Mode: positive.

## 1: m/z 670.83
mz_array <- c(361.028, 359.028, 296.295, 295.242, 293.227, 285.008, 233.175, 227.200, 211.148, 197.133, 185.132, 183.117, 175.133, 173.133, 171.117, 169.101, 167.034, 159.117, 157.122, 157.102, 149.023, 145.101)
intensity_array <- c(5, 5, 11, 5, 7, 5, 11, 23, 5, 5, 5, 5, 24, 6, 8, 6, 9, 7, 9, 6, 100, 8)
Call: By mass alone: 173.133 C13H17+, 157.102 C12H13+, 145.101 C11H13+. Eluted at 63.2 min.

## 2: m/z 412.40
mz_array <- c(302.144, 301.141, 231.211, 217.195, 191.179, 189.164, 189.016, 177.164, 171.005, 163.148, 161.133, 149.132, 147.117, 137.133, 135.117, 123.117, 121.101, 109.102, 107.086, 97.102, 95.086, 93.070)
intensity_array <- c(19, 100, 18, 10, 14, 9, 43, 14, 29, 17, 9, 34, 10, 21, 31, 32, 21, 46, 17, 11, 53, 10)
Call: By mass alone: 163.148 C12H19+, 161.133 C12H17+, 147.117 C11H15+, 137.133 C10H17+, 135.117 C10H15+, 123.117 C9H15+, 121.101 C9H13+, 109.102 C8H13+, 107.086 C8H11+, 97.102 C7H13+, 95.086 C7H11+, 93.070 C7H9+. Eluted at 63.2 min.

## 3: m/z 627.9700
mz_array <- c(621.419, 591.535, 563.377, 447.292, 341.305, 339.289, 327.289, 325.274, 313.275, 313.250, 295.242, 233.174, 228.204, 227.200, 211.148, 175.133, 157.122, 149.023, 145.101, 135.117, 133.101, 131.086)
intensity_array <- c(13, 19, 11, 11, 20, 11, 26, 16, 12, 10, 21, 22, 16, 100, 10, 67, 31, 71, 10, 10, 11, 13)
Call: By mass alone: 135.117 C10H15+, 131.086 C10H11+. Eluted at 63.2 min.

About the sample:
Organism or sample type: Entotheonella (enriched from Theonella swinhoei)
MS platform: Q Exactive
Study: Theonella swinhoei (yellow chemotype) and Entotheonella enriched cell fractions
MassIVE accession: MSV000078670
